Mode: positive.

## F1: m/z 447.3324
strong (>30%): 162.091 283.264 [C18H35O2+ (C6H12O5 lost)]
medium (5-30%): 163.095 284.267 445.347
weak (<5%): 117.069 145.063 146.067 180.101 181.105 209.103 285.273 309.282 444.343
-> Ion formula probably C24H47O7+. This scan alone may not settle the call. Confidence 0.80. Eluted at 450 s.
Ranked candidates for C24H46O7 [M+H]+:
2-[2-[2-(2-hexadecanoyloxyethoxy)ethoxy]ethoxy]acetic acid, CCCCCCCCCCCCCCCC(=O)OCCOCCOCCOCC(=O)O, p=15%
CCCCCCC(O)CCCCCCCCCCC(=O)OC(CO)C1OCC(O)C1O, p=3%
CCCCCCCCCCCCCCCC(=O)OCCOCC(O)C1OCC(O)C1O, p=3%
other, p=79%

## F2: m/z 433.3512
strong (>30%): 283.264 [C18H35O2+ (C6H14O4 lost)]
medium (5-30%): 98.984 284.270
weak (<5%): 113.096 133.084 162.098 167.066 185.138 195.119 227.197 237.129 285.267 431.349 433.358
-> Likely 2-[2-[2-(2-hydroxyethoxy)ethoxy]ethoxy]ethyl hexadecanoate, CCCCCCCCCCCCCCCC(=O)OCCOCCOCCOCCO or a close isomer (C24H48O6, [M+H]+). Class: Fatty Acyls. Confidence 0.80. Eluted at 454 s.
Ranked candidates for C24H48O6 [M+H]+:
2-[2-[2-(2-hydroxyethoxy)ethoxy]ethoxy]ethyl hexadecanoate, CCCCCCCCCCCCCCCC(=O)OCCOCCOCCOCCO, p=80%
other, p=20%

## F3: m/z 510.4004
strong (>30%): 255.232 [C16H31O2+]
medium (5-30%): 256.236 493.374 [C26H53O8+ (NH3 lost)] 510.401 [C26H56NO8+ (precursor)]
weak (<5%): 89.060 133.086 177.112 257.237 494.378
-> [M+NH4]+ of C26H52O8; a weak lead is CCCCCCCCCCCCCC(=O)OCCOCCOCCOCCOCCOCCO or something close to it. Class: Fatty Acyls. Confidence 0.60. Eluted at 417 s.
Ranked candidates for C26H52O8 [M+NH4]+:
CCCCCCCCCCCCCC(=O)OCCOCCOCCOCCOCCOCCO, p=60%
other, p=40%

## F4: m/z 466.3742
strong (>30%): 255.232 [C16H31O2+]
medium (5-30%): 256.235 449.347 [C24H49O7+ (NH3 lost)]
weak (<5%): 133.087 227.200 257.240 450.352 466.372 [C24H52NO7+ (precursor)]
-> [M+NH4]+ of C24H48O7; a weak lead is CCCCCCCCCCCCCC(=O)OCCOCCOCCOCCOCCO or something close to it. Class: Fatty Acyls. Confidence 0.67. Eluted at 417 s.
Ranked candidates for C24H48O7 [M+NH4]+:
CCCCCCCCCCCCCC(=O)OCCOCCOCCOCCOCCO, p=67%
other, p=33%

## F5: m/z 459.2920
strong (>30%): 283.263 [C18H35O2+ (C6H8O6 lost)] 459.293 [C24H43O8+ (precursor)]
medium (5-30%): 133.089 284.265 457.345
weak (<5%): 89.059 [C4H9O2+] 177.114 199.169 [C12H23O2+] 221.141 285.276 307.254 308.269 441.264 456.802
-> Ion formula probably C24H43O8+. This scan alone may not settle the call. Confidence 0.74. Eluted at 443 s.

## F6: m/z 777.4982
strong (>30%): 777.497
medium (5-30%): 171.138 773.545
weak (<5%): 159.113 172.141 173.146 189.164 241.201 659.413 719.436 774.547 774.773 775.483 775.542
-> Ion formula probably C38H74NaO14+. This scan alone may not settle the call. Eluted at 420 s.

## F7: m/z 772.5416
strong (>30%): 171.138 [C10H19O2+] 772.541 [C38H78NO14+ (precursor)]
medium (5-30%): 172.142
weak (<5%): 87.044 89.057 127.109 133.087 143.108 177.111 215.164 [C12H23O3+] 255.228 303.217 769.498 771.024
-> [M+NH4]+ of C38H74O14; a weak lead is CCCCCCCC(=O)OCCOCCOCCOCCOCCOCCOCCOCCOCCOCCOCCOC(=O)CCCCCCC or something close to it. This scan alone may not settle the call. Confidence 0.52. Eluted at 420 s.
Ranked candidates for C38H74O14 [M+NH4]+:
CCCCCCCC(=O)OCCOCCOCCOCCOCCOCCOCCOCCOCCOCCOCCOC(=O)CCCCCCC, p=23%
CCCCCCCCCC(=O)OCCOCCOCCOCCOCCOCCOCCOCCOCCOCCOCCOC(=O)CCCCC, p=19%
CCCCCCCC(=O)OCCOCCOCCOCCOCCOCCOCCOCCOCCOCCOCCOC(=O)C(CC)CCCC, p=11%
CCCCC(CC)C(=O)OCCOCCOCCOCCOCCOCCOCCOCCOCCOCCOCCOC(=O)C(CC)CCCC, p=4%
other, p=43%

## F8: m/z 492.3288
strong (>30%): 283.263 [C18H35O2+]
medium (5-30%): 89.059 133.086 166.090 284.266
weak (<5%): 83.086 [C6H11+] 177.112 188.107 237.220 239.235 283.227 373.214 421.267 490.306
-> Ion formula probably C28H46NO6+. This scan alone may not settle the call. Confidence 0.71. Eluted at 440 s.

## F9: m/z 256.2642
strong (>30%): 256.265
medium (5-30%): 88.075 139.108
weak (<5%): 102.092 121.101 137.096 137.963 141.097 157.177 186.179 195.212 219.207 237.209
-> C16H34NO+; most likely C16H33NO as [M+H]+. No structure assigned. Eluted at 425 s.

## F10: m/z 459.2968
strong (>30%): 283.264 [C18H35O2+ (C6H8O6 lost)] 459.294 [C24H43O8+ (precursor)]
medium (5-30%): 89.059 [C4H9O2+] 133.086 [C6H13O3+] 284.263
weak (<5%): 109.098 177.111 [C8H17O4+] 188.098 221.149 239.240 340.216 456.276 456.792 457.339
-> Ion formula probably C24H43O8+. This scan alone may not settle the call. Confidence 0.78. Eluted at 443 s.

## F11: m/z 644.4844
strong (>30%): 255.232 [C16H31O2+] 642.479
medium (5-30%): 256.235 625.452
weak (<5%): 89.059 133.086 177.113 257.238 419.226 626.456 627.465 644.484
-> Ion formula probably C34H71KNO7+. This ion alone may not settle the call. Confidence 0.69. Eluted at 413 s.

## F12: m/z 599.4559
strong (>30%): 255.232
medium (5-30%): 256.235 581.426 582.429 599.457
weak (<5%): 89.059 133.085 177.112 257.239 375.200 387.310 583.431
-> Ion formula probably C31H65O10+. The selected precursor is its M+2 isotope peak. Confidence 0.57. Eluted at 415 s.

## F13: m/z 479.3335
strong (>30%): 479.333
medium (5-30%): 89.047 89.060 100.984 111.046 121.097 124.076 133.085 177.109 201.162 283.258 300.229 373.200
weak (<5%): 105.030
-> Ion formula probably C28H47O6+. This scan alone may not settle the call. Eluted at 438 s.

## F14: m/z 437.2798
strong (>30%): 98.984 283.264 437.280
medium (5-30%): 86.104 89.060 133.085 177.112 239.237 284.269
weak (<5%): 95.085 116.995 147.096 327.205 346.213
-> By mass alone: 89.060 C4H9O2+. Possible markers: 89.060 (polyethylene glycol unit). Formula: undetermined. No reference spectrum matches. Eluted at 444 s.

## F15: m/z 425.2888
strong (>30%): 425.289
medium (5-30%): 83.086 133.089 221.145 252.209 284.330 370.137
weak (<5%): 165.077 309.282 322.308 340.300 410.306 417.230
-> Ion formula probably C22H42NaO6+. This scan alone may not settle the call. Eluted at 451 s.

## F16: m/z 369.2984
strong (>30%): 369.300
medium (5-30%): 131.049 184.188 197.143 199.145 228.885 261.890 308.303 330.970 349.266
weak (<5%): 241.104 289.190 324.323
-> Ion formula probably C22H41O4+. This scan alone may not settle the call. Eluted at 434 s.

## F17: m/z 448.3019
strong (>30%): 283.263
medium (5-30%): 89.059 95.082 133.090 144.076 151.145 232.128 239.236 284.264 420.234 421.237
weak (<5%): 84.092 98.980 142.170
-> By mass alone: 144.076 C5H10N3O2+, 89.059 C4H9O2+. Formula: undetermined. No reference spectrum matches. Eluted at 444 s.

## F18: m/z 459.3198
strong (>30%): 283.263 [C18H35O2+ (C9H8N2O2 lost)]
medium (5-30%): 89.060 133.086 177.109 221.143 239.237 [C16H31O+] 284.268
weak (<5%): 87.043 90.062 123.116 155.098 240.246 307.266 309.187
-> Ion formula probably C27H43N2O4+. This scan alone may not settle the call. Confidence 0.69. Eluted at 442 s.

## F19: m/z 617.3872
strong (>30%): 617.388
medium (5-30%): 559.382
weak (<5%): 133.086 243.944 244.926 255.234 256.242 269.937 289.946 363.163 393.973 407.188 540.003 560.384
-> Ion formula probably C30H58NaO11+. This scan alone may not settle the call. Eluted at 413 s.

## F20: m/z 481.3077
strong (>30%): 481.307 [C29H46KO3+ (precursor)]
medium (5-30%): 283.263 [C18H35O2+ (C11H11KO lost)] 284.266
weak (<5%): 83.084 85.103 89.058 95.084 [C7H11+] 102.069 133.086 166.088 177.111 188.104 239.235 [C16H31O+] 285.271
-> Ion formula probably C29H46KO3+. This ion alone may not settle the call. Confidence 0.68. Eluted at 442 s.

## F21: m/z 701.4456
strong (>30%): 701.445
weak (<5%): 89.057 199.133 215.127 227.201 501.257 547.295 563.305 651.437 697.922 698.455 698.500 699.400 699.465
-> Ion formula probably C35H66NaO12+. This ion alone may not settle the call. Eluted at 419 s.

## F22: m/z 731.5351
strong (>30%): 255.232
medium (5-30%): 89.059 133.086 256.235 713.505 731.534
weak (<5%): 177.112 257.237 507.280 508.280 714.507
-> Ion formula probably C37H77O13+. The selected precursor is its M+2 isotope peak. Confidence 0.76. Eluted at 410 s.

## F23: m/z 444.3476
strong (>30%): 162.091 [C10H12NO+] 283.265
medium (5-30%): 117.070 [C9H9+] 145.065 [C10H9O+] 163.093 180.100 444.349 [C28H46NO3+ (precursor)]
weak (<5%): 81.075 139.950 162.889 164.095 181.105 255.232 284.263
-> Ion formula probably C28H46NO3+. This scan alone may not settle the call. Confidence 0.79. Eluted at 450 s.

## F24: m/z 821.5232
strong (>30%): 821.523 [C40H78NaO15+ (precursor)]
medium (5-30%): 171.137 [C10H19O2+]
weak (<5%): 133.087 172.142 199.169 [C12H23O2+] 215.166 255.230 [C16H31O2+] 414.291 677.407 [C32H62NaO13+ (C8H16O2 lost)] 817.562 818.507 818.574 819.498 820.018
-> C40H78NaO15+; most likely C40H78O15 as [M+Na]+. No structure assigned. This scan alone may not settle the call. Confidence 0.73. Eluted at 419 s.
Ranked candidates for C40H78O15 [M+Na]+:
CCCCCCCC(=O)OCCOCCOCCOCCOCCOCCOCCOCCOCCOCCOCCOCCOC(=O)CCCCCCC, p=19%
CCCCC(CC)C(=O)OCCOCCOCCOCCOCCOCCOCCOCCOCCOCCOCCOCCOC(=O)C(CC)CCCC, p=15%
CCCCCCCC(=O)OCCOCCOCCOCCOCCOCCOCCOCCOCCOCCOCCOCCOC(=O)C(CC)CCCC, p=5%
other, p=61%

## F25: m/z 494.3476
strong (>30%): 133.087 255.234 309.278 [C20H37O2+ (C8H11NO4 lost)]
medium (5-30%): 111.118 [C8H15+] 113.061 155.099 162.091 [C10H12NO+] 164.908 177.098 177.115 283.268 310.278 364.178 492.354
-> Ion formula probably C28H48NO6+. This scan alone may not settle the call. Confidence 0.80. Eluted at 447 s.

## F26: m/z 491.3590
strong (>30%): 283.264 [C18H35O2+]
medium (5-30%): 133.087 284.268
weak (<5%): 98.985 99.115 151.096 241.023 255.233 269.807 285.274 309.283 312.306 341.271 457.328
-> [M+H]+ of C26H50O8; a weak lead is CCCCCCCCCCCCCCCC(=O)OCCOCCOCCOCCOCC(=O)O or something close to it. This scan alone may not settle the call. Confidence 0.67. Eluted at 451 s.
Ranked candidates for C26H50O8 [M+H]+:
CCCCCCCCCCCCCCCC(=O)OCCOCCOCCOCCOCC(=O)O, p=67%
other, p=33%

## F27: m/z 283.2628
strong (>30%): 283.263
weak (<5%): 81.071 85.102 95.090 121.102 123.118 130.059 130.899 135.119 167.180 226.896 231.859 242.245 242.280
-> Ion formula probably C18H35O2+. Eluted at 450 s.

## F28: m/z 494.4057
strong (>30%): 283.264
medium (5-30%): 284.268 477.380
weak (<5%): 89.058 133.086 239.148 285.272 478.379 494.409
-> The ion is C26H56NO7+. Much of the strong signal is not assigned to this ion. Eluted at 454 s.

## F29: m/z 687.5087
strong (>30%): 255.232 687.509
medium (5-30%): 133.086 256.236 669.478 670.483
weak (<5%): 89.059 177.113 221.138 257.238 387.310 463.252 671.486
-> Ion formula probably C35H73O12+. The selected precursor is its M+2 isotope peak. Confidence 0.71. Eluted at 412 s.

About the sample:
Sample origin: Homo sapiens
Mass spectrometer: maXis
Study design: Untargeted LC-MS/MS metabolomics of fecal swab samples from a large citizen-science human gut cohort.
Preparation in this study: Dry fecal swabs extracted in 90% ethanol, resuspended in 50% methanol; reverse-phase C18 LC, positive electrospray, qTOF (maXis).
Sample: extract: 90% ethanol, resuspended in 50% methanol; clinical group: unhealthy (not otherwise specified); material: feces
Project: AmericanGut3K dataset
